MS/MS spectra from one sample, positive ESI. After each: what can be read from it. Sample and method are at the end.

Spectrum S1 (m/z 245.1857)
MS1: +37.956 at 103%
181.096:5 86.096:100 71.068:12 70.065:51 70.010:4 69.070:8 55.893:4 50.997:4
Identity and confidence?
[M+H]+ of C12H24N2O3; a weak lead is H-Leu-Ile-OH, CCC(C)C(NC(=O)C(N)CC(C)C)C(=O)O or something close to it. Estimated probability 0.57. Elutes at 9.1 min. CE 50.
Peak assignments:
m/z 69.070 C5H9+
m/z 70.065 C4H8N+
m/z 86.096 C5H12N+

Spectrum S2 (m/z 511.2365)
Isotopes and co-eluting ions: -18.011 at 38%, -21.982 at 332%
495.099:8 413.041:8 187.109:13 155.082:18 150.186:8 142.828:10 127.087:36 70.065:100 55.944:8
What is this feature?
C21H36N4NaO9+; most likely C21H36N4O9 as [M+Na]+. No structure assigned. A better scan would help confirm this. Estimated probability 0.73. Elutes at 9.1 min. CE 50.
Peak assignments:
m/z 70.065 C4H8N+
m/z 127.087 C6H11N2O+
m/z 155.082 C7H11N2O2+
m/z 187.109 C11H16NaO+

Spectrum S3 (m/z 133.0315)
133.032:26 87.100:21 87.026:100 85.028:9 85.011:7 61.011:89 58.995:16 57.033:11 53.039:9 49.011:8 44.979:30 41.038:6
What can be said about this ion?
C5H9O2S+; most likely C5H8O2S as [M+H]+. No structure assigned. Estimated probability 0.73. The spectrum may be mixed. Elutes at 9.1 min. CE 50.
Candidates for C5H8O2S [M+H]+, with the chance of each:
3-methylsulfanyloxolan-2-one, CSC1CCOC1=O: 19%
something else: 81%
Peak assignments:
m/z 41.038 C3H5+
m/z 44.979 CHS+
m/z 49.011 CH5S+
m/z 53.039 C4H5+
m/z 57.033 C3H5O+
m/z 58.995 C2H3S+
m/z 61.011 C2H5S+
m/z 85.011 C4H5S+
m/z 85.028 C4H5O2+
m/z 87.026 C4H7S+
m/z 133.032 C5H9O2S+ precursor

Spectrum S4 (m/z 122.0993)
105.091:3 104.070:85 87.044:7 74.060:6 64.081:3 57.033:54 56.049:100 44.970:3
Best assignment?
No confident formula. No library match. The spectrum may be mixed. Elutes at 9.1 min. CE 50.

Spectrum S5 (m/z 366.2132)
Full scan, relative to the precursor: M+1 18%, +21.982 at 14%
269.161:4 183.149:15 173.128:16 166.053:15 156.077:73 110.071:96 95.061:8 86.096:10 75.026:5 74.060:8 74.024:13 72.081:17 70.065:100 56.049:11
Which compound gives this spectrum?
[M+H]+ of C17H27N5O4; a weak lead is CCC(C)C(NC(=O)C1CCCN1)C(=O)NC(Cc1cnc[nH]1)C(=O)O or something close to it. Estimated probability 0.51. Elutes at 9.1 min. CE 50.
Candidates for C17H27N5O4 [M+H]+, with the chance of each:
CCC(C)C(NC(=O)C1CCCN1)C(=O)NC(Cc1cnc[nH]1)C(=O)O: 18%
CC(C)CC(NC(=O)C1CCCN1)C(=O)NC(Cc1cnc[nH]1)C(=O)O: 8%
something else: 74%
Peak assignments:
m/z 56.049 C3H6N+
m/z 70.065 C4H8N+
m/z 72.081 C4H10N+
m/z 74.024 C2H4NO2+
m/z 74.060 C3H8NO+
m/z 86.096 C5H12N+
m/z 95.061 C5H7N2+
m/z 110.071 C5H8N3+
m/z 156.077 C6H10N3O2+
m/z 166.053 C11H6N2+•
m/z 173.128 C8H17N2O2+
m/z 183.149 C10H19N2O+
m/z 269.161 C12H21N4O3+

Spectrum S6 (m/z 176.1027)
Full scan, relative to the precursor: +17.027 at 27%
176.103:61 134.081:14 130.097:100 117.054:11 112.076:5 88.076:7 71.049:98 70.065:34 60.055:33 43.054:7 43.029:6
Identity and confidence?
Tentatively 5-Guanidino-2-hydroxypentanoic acid, N=C(N)NCCCC(O)C(=O)O (C6H13N3O3, [M+H]+). Estimated probability 0.63. Elutes at 9.1 min. CE 50.
Candidates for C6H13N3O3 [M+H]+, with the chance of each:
5-Guanidino-2-hydroxypentanoic acid, N=C(N)NCCCC(O)C(=O)O: 63%
something else: 37%
Peak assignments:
m/z 43.054 C3H7+
m/z 70.065 C4H8N+
m/z 71.049 C4H7O+
m/z 88.076 C4H10NO+
m/z 117.054 C5H9O3+
m/z 130.097 C5H12N3O+
m/z 134.081 C5H12NO3+
m/z 176.103 C6H14N3O3+ precursor

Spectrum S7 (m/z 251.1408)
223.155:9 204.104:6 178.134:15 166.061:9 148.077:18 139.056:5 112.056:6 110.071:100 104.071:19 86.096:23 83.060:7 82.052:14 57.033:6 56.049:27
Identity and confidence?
Low-mass fragments fit 104.071 C4H10NO2+, 86.096 C5H12N+, 83.060 C4H7N2+, 57.033 C3H5O+, 56.049 C3H6N+. No confident formula. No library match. Elutes at 9.1 min. CE 50.

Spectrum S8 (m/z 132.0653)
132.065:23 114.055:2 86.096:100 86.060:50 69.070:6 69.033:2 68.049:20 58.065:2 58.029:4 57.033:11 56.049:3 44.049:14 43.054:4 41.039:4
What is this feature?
Composition C5H10NO3+; not identified further. The spectrum may be mixed. Elutes at 9.1 min. CE 50.

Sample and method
Source: Escherichia coli
Acquired on: Thermo Orbitrap Exploris 240
Sample: time: 4 h; material: culture supernatant; dose: 4x MIC; strain: clinical isolate
Title: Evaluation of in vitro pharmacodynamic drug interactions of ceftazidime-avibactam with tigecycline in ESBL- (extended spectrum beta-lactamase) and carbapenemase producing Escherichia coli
